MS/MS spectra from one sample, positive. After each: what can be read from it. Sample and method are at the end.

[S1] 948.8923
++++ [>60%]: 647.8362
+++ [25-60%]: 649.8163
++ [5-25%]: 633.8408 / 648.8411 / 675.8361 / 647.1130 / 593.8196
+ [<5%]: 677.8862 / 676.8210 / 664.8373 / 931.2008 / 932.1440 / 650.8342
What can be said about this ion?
Tentative composition C60H118NO6+. Elutes at 73.2 min.

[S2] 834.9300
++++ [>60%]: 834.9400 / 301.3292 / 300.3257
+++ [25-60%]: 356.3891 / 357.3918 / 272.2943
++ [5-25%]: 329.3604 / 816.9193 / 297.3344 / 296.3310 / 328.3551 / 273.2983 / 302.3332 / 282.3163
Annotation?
Mass differences fit H2O to 816.9193. No confident formula. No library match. Elutes at 74.7 min.

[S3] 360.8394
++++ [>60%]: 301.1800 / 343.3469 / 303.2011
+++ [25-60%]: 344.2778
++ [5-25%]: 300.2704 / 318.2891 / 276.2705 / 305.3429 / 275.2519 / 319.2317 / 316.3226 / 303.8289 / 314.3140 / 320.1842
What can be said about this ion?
Likely inorganic or metal-containing ion. This scan alone may not settle the call. (p = 0.78). Elutes at 79.5 min.

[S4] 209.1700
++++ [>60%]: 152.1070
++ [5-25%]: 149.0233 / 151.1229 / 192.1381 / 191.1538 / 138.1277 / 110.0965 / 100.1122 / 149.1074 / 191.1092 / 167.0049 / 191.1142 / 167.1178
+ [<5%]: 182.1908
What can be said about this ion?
No confident formula. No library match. Elutes at 81.2 min.

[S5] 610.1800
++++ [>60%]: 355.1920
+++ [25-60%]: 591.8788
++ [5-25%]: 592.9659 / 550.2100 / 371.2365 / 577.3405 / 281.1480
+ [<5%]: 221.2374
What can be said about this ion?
Likely siloxane background ion. This scan alone may not settle the call. (p = 0.74). Elutes at 83.2 min.

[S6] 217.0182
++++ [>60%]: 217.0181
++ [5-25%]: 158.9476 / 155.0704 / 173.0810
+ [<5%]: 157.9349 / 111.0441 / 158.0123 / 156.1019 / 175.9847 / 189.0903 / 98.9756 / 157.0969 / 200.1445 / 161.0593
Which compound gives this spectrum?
No confident formula. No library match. Elutes at 86.4 min.

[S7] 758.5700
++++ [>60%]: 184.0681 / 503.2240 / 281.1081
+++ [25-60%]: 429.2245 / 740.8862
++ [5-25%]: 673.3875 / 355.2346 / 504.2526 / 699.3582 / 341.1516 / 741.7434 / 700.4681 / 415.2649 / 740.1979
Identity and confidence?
The ion is C42H81NO8P+. Elutes at 87.4 min.

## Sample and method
Organism or sample type: Homo sapiens
Acquired on: LTQ Orbitrap Velos
Run details: time: 12 h; method: lipidomics LC-MS/MS positive mode, HSS T3 column, LTQ Orbitrap Velos; material: primary human airway epithelial cells; treatment: mock infection
Data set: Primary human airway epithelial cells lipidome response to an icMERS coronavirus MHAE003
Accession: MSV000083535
